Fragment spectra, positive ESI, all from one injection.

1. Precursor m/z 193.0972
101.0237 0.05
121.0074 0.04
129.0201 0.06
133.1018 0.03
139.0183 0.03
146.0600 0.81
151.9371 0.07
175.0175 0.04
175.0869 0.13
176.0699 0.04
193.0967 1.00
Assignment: Tentatively 3-[2-(hydroxyamino)ethyl]-1H-indol-5-ol, ONCCc1c[nH]c2ccc(O)cc12 (C10H12N2O2, [M+H]+). Retention time: 1.4 min.
Possible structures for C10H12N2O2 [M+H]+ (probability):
  3-[2-(hydroxyamino)ethyl]-1H-indol-5-ol, ONCCc1c[nH]c2ccc(O)cc12 (58%)
  O=c1cccc2n1CC1CC2CNO1 (in silico) (3%)
  none of these (39%)
Peak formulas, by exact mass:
  146.0600 C9H8NO+
  175.0869 C10H11N2O+
  176.0699 C10H10NO2+
  193.0967 C10H13N2O2+ precursor

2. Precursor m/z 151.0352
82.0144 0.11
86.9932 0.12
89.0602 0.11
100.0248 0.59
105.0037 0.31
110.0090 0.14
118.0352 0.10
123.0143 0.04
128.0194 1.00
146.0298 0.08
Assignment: Likely magnesium adduct ion: MgC5H7N2O2+. Retention time: 1.3 min.

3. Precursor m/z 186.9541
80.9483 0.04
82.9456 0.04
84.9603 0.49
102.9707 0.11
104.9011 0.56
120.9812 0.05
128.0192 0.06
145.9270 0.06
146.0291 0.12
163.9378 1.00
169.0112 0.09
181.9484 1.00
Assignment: Likely inorganic or metal-containing ion. Retention time: 1.0 min.

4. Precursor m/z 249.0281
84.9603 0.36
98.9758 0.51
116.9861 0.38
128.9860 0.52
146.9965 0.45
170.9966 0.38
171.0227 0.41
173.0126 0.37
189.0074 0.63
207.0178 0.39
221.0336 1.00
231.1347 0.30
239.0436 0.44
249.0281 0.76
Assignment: Likely calcium adduct ion: CaC7H13O7+. Retention time: 1.2 min.

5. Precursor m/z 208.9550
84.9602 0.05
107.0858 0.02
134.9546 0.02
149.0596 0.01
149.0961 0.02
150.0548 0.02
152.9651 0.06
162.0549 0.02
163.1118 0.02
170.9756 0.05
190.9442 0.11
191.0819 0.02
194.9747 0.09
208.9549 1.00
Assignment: Likely inorganic or metal-containing ion. This scan alone may not settle the call. Retention time: 1.1 min.

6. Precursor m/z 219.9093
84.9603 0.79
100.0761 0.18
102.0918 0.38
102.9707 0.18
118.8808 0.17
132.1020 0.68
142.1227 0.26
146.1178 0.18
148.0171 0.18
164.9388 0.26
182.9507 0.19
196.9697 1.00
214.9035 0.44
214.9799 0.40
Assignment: Likely inorganic or metal-containing ion. Retention time: 1.0 min.

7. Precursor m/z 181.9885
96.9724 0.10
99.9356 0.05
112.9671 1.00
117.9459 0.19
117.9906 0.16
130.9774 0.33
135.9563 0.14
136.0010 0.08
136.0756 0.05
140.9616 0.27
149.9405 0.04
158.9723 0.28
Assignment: Likely inorganic or metal-containing ion. Retention time: 1.0 min.

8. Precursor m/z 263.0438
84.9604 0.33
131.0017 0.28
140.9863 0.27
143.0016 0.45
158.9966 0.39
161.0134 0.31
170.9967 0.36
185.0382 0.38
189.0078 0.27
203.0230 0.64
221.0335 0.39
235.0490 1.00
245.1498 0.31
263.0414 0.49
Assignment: Neutral losses: CO to 235.0490, C2H2O to 221.0335, C2H4O2 to 203.0230, C5H8O4 to 131.0017. No confident formula. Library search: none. Retention time: 1.3 min.

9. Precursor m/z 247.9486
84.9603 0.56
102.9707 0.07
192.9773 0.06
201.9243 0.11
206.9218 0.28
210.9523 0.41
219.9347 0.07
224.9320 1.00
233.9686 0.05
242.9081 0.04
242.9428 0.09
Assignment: Likely inorganic or metal-containing ion. Retention time: 1.0 min.

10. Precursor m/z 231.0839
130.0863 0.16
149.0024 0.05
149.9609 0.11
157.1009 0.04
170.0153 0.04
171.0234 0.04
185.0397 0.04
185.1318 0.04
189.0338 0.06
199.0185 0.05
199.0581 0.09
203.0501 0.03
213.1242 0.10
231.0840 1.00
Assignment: Best ion formula, uncertain: C8H16NaO6+. The call may need more than this one scan. Retention time: 1.2 min.

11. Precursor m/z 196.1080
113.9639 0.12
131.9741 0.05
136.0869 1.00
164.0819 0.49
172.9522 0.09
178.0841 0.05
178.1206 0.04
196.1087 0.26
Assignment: Ion C9H14N3O2+, likely [M+H]+ of C9H13N3O2; structure open. Retention time: 1.4 min.
Possible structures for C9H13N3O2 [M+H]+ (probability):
  N-(4,6-dimethylpyrimidin-2-yl)-2-methoxyacetamide, COCC(=O)Nc1nc(C)cc(C)n1 (10%)
  none of these (90%)
Peak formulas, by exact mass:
  136.0869 C7H10N3+
  164.0819 C8H10N3O+
  196.1087 C9H14N3O2+ precursor

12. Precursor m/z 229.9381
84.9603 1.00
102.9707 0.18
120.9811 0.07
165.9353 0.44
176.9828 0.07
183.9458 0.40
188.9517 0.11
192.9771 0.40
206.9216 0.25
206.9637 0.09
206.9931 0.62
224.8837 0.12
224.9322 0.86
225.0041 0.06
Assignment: Likely inorganic or metal-containing ion. Retention time: 1.0 min.

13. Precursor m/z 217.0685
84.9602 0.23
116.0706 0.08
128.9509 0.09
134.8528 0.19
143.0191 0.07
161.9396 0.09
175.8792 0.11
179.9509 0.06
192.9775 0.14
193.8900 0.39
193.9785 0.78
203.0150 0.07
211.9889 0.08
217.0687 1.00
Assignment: Likely inorganic or metal-containing ion. This scan alone may not settle the call. Retention time: 1.1 min.

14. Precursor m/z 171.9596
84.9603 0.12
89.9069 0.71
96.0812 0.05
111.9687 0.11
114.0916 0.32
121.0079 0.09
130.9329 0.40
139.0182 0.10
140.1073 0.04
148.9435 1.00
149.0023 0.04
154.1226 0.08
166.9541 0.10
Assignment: Likely inorganic or metal-containing ion. Retention time: 1.0 min.

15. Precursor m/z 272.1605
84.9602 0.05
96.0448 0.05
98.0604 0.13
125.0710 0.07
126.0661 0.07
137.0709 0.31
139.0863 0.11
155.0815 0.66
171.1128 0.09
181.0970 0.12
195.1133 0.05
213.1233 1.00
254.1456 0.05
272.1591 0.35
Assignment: Best ion formula, uncertain: C12H22N3O4+. Retention time: 1.3 min.
Peak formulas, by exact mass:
  96.0448 C5H6NO+
  98.0604 C5H8NO+
  125.0710 C6H9N2O+
  126.0661 C5H8N3O+
  137.0709 C7H9N2O+
  139.0863 C7H11N2O+
  155.0815 C7H11N2O2+
  171.1128 C8H15N2O2+
  181.0970 C9H13N2O2+
  195.1133 C10H15N2O2+
  213.1233 C10H17N2O3+
  272.1591 C12H22N3O4+ precursor

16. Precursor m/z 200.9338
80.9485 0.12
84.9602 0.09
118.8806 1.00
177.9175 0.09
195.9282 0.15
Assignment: Likely inorganic or metal-containing ion. Retention time: 1.0 min.

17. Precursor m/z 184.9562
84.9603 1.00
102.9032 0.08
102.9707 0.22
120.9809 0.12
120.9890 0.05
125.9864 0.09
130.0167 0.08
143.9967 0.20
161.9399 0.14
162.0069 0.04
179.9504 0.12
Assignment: Likely inorganic or metal-containing ion. Retention time: 1.0 min.

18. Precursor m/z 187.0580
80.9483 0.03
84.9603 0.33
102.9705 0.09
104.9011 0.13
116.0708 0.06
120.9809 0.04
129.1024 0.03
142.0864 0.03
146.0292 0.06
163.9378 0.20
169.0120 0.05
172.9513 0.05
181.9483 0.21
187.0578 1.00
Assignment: Best ion formula, uncertain: C6H12NaO5+. This scan alone may not settle the call. Retention time: 1.0 min.

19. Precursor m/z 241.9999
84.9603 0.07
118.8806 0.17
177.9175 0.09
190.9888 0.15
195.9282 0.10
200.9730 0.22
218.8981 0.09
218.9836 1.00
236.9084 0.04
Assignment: Likely inorganic or metal-containing ion. Retention time: 1.0 min.

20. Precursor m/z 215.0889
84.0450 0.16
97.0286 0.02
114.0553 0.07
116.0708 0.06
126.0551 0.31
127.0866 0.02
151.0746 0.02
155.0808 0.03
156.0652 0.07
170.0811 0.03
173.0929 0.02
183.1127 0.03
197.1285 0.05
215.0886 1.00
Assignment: Best ion formula, uncertain: C8H16NaO5+. This scan alone may not settle the call. Retention time: 1.4 min.

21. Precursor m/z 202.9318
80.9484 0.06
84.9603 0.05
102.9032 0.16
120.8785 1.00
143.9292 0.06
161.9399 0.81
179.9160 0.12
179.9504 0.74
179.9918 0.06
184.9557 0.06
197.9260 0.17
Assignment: Likely inorganic or metal-containing ion. Retention time: 1.0 min.

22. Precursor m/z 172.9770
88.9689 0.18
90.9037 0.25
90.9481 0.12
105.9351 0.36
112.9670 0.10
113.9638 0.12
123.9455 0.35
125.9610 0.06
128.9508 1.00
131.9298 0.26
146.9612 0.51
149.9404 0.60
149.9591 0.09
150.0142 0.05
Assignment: Likely inorganic or metal-containing ion. Retention time: 1.1 min.

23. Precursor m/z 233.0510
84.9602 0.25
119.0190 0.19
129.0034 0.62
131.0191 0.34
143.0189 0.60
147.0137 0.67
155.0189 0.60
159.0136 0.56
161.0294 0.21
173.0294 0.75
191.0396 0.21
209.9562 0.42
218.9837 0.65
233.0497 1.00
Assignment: Neutral losses: C2H4O2 to 173.0294. No confident formula. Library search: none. Retention time: 1.0 min.

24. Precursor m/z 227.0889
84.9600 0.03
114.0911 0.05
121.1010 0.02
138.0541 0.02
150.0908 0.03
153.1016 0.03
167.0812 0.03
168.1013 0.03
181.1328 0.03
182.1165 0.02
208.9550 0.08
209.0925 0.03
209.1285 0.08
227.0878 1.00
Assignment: By mass alone: 167.0812 C8H11N2O2+. No confident formula. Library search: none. Retention time: 1.2 min.

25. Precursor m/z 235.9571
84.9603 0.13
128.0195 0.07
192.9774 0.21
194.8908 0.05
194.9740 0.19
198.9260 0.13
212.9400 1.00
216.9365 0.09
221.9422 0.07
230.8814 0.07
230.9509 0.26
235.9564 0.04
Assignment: Likely inorganic or metal-containing ion. Retention time: 1.0 min.

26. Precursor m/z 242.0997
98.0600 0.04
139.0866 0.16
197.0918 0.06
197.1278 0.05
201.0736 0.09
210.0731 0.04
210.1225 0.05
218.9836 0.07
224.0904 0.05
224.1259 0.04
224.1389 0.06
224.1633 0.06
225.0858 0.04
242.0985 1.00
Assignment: Neutral losses: H2O to 224.0904, CH4O to 210.0731. By mass alone: 139.0866 C7H11N2O+, 98.0600 C5H8NO+. No confident formula. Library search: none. Retention time: 1.3 min.

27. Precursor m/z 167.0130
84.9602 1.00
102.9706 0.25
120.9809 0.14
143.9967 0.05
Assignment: Likely inorganic or metal-containing ion. Retention time: 1.0 min.

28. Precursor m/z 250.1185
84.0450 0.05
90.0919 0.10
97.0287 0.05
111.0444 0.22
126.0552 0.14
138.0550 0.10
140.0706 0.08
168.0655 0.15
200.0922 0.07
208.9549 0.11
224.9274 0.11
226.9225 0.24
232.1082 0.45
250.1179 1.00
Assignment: Best ion formula, uncertain: C12H16N3O3+. Retention time: 1.4 min.
Peak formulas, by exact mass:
  84.0450 C4H6NO+
  90.0919 C4H12NO+
  97.0287 C5H5O2+
  111.0444 C6H7O2+
  126.0552 C6H8NO2+
  138.0550 C7H8NO2+
  140.0706 C7H10NO2+
  168.0655 C8H10NO3+
  232.1082 C12H14N3O2+
  250.1179 C12H16N3O3+ precursor

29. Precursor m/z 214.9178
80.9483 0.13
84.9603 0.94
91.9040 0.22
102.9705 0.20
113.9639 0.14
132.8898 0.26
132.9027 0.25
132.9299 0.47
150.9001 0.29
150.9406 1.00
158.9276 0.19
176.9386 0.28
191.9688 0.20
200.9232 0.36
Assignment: Likely inorganic or metal-containing ion. Retention time: 1.0 min.

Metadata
Source given for the study: environmental samples
Mass spectrometer: Q Exactive
Preparation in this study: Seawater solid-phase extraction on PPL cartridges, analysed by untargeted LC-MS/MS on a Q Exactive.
Material: coastal sea water DOM
Extract: PPL solid-phase extraction
Title: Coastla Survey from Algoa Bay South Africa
